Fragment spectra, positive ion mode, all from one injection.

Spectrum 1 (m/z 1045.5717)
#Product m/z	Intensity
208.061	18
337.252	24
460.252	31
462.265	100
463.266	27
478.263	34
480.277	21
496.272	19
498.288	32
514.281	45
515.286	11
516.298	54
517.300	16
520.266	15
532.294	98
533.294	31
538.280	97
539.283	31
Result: Best ion formula, uncertain: C52H89N2O15S2+. Another ion of the same compound would help confirm this. (p = 0.64). Elutes at 4.0 min.
Peaks:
208.061 C10H10NO4+

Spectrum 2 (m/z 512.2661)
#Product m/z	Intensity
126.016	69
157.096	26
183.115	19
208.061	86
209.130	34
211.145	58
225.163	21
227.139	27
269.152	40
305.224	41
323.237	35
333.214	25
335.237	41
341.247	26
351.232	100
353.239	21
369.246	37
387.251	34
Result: Likely formula C26H41NO7S ([M+H]+, ion C26H42NO7S+). Likely class: Steroids and steroid derivatives. (p = 0.82). Elutes at 3.9 min.
Peaks:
387.251 C24H35O4+
369.246 C21H37O3S+
305.224 C23H29+
269.152 C18H21O2+
225.163 C17H21+
208.061 C10H10NO4+

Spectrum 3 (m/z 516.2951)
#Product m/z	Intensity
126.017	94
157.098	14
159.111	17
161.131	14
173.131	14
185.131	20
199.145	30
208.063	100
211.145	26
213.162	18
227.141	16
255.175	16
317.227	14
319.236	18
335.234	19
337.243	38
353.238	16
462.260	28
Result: Likely Taurocholic acid, CC(CCC(=O)NCCS(=O)(=O)O)C1CCC2C3C(O)CC4CC(O)CCC4(C)C3CC(O)C12C or a close isomer (C26H45NO7S, [M+H]+). Likely class: Steroids and steroid derivatives. (p = 0.84). Elutes at 3.8 min.
Chance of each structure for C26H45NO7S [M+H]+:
taurohyocholic acid, CC(CCC(=O)NCCS(=O)(=O)O)C1CCC2C3C(O)C(O)C4CC(O)CCC4(C)C3CCC12C (0.07)
CC(CCC(=O)NCCS(=O)(=O)O)C1CCC2C3(O)CCC4CC(O)CCC4(C)C3CC(O)C12C (0.07)
Taurocholic acid, CC(CCC(=O)NCCS(=O)(=O)O)C1CCC2C3C(O)CC4CC(O)CCC4(C)C3CC(O)C12C (0.04)
something else (0.82)
Peaks:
335.234 C24H31O+
227.141 C16H19O+
213.162 C16H21+
208.063 C7H14NO4S+
185.131 C14H17+
173.131 C13H17+
161.131 C12H17+
126.017 C5H4NO3+

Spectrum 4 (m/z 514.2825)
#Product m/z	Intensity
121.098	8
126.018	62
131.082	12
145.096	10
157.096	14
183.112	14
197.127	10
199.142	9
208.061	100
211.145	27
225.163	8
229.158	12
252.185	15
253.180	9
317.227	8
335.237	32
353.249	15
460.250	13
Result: Likely formula C26H43NO7S ([M+H]+, ion C26H44NO7S+). Likely class: Steroids and steroid derivatives. (p = 0.82). Elutes at 3.7 min.
Chance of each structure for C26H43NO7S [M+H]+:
7-oxo-taurodeoxycholate, CC(CCC(=O)NCCS(=O)(=O)O)C1CCC2C3C(=O)CC4CC(O)CCC4(C)C3CC(O)C12C (0.23)
CC(CCC(=O)NCCS(=O)(=O)O)C1CCC23C4C(CC(O)C12C)C1(C)CCC(O)CC1CC43O (0.04)
something else (0.73)
Peaks:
460.250 C26H38NO4S+ loss of 3 H2O
253.180 C15H25O3+
229.158 C16H21O+
225.163 C17H21+
208.061 C10H10NO4+
126.018 C5H4NO3+

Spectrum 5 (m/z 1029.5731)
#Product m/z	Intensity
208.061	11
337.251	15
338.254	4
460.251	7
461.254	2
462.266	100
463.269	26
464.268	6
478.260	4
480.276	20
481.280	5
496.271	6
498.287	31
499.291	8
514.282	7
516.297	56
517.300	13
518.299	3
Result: Best ion formula, uncertain: C52H87N2O14S2+. What was isolated is the M+2 isotope of that ion. (p = 0.63). Elutes at 4.0 min.

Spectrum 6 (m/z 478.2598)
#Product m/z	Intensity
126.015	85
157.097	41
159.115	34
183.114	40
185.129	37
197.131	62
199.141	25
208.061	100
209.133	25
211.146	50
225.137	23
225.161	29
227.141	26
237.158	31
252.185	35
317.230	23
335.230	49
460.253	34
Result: The ion is C26H40NO5S+. Likely class: Steroids and steroid derivatives. This scan alone may not settle the call. (p = 0.97). Elutes at 3.9 min.
Peaks:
460.253 C26H38NO4S+ loss of H2O
227.141 C16H19O+
225.161 C17H21+
211.146 C16H19+
209.133 C16H17+
208.061 C10H10NO4+
197.131 C15H17+
159.115 C12H15+

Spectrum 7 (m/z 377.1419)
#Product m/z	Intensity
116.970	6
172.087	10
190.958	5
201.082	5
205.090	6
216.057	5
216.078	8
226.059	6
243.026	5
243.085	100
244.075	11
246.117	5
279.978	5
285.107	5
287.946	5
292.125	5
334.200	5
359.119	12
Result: Tentatively Riboflavin, Cc1cc2nc3c(=O)[nH]c(=O)nc-3n(CC(O)C(O)C(O)CO)c2cc1C or a related isomer (C17H20N4O6, [M+H]+). Likely class: Pteridines and derivatives. (p = 0.58). Elutes at 2.8 min.
Chance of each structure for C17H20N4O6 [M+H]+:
Riboflavin, Cc1cc2nc3c(=O)[nH]c(=O)nc-3n(CC(O)C(O)C(O)CO)c2cc1C (0.45)
Cc1ccc2c(nc3c(=O)[nH]c(=O)nc-3n2CC(O)C(O)C(O)CO)c1C (0.03)
something else (0.52)
Peaks:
285.107 C12H17N2O6+ loss of C5H4N2
226.059 C12H8N3O2+
172.087 C10H10N3+

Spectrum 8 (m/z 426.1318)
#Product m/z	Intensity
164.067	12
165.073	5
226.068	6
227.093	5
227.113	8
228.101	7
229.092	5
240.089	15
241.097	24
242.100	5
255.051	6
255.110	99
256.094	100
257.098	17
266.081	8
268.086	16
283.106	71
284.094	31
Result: Ranked ion formulas (unconfirmed): C18H24N3O7S+ (score 0.63, explains 100%). The first would be C18H23N3O7S as [M+H]+. Under C18H24N3O7S+: fragments: 283.106 C16H15N2O3+, 268.086 C9H18NO6S+, 241.097 C14H13N2O2+, 240.089 C8H18NO5S+, 227.113 C8H19O7+, 165.073 C10H13S+, 164.067 C4H10N3O4+. Elutes at 2.9 min.

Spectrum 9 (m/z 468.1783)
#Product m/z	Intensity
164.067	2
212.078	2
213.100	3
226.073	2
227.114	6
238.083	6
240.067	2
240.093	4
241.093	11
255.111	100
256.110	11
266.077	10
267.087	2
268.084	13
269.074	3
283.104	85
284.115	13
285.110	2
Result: Ranked ion formulas (unconfirmed): C21H30N3O7S+ (score 0.08, explains 100%). Elutes at 3.7 min.

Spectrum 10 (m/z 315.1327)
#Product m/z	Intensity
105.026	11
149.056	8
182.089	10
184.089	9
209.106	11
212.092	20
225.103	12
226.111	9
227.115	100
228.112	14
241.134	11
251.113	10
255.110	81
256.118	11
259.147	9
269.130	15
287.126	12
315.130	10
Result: Likely formula C17H18N2O4 ([M+H]+, ion C17H19N2O4+). Elutes at 3.9 min.

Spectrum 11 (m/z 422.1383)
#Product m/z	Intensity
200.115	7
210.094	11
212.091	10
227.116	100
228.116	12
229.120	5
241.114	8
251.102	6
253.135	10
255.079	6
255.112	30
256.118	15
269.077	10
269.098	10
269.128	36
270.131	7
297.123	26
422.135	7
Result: Ranked ion formulas (unconfirmed): C19H24N3O6S+ (score 0.09, explains 100%). Elutes at 3.3 min.

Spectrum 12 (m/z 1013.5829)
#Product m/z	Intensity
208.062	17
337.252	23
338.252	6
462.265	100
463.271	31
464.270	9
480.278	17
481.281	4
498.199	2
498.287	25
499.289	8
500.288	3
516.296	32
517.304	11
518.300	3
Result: Best ion formula, uncertain: C52H89N2O13S2+. Another ion of the same compound would help confirm this. (p = 0.63). Elutes at 4.2 min.
Peaks:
208.062 C7H14NO4S+

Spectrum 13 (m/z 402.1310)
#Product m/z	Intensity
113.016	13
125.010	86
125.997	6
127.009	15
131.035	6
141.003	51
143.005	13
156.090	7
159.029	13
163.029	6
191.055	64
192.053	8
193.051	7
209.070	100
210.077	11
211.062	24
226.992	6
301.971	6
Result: Ranked ion formulas (unconfirmed): C16H24N3O7S+ (score 0.09, explains 97%). Elutes at 2.6 min.

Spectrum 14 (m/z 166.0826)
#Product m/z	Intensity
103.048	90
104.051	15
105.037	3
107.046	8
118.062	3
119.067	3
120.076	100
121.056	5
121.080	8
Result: Best ion formula, uncertain: C7H13NNaO2+. Another ion of the same compound would help confirm this. Elutes at 0.5 min.

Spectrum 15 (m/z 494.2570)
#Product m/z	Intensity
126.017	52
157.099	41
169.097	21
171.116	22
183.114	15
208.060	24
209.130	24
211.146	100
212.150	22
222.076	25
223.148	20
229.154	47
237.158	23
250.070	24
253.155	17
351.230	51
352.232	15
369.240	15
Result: Best ion formula, uncertain: C26H40NO6S+. Likely class: Steroids and steroid derivatives. This scan alone may not settle the call. (p = 0.87). Elutes at 3.8 min.
Peaks:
369.240 C24H33O3+
351.230 C24H31O2+
223.148 C17H19+
222.076 C11H12NO4+
208.060 C10H10NO4+
171.116 C13H15+
157.099 C12H13+
126.017 C5H4NO3+

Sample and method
Source given for the study: animalia
MS platform: maXis
Preparation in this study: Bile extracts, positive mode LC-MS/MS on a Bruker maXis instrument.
Method: positive mode LC-MS/MS, maXis
Material: bile
Project: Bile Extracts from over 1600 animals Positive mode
Tags: Bile Acids, Animals, Bile Salts
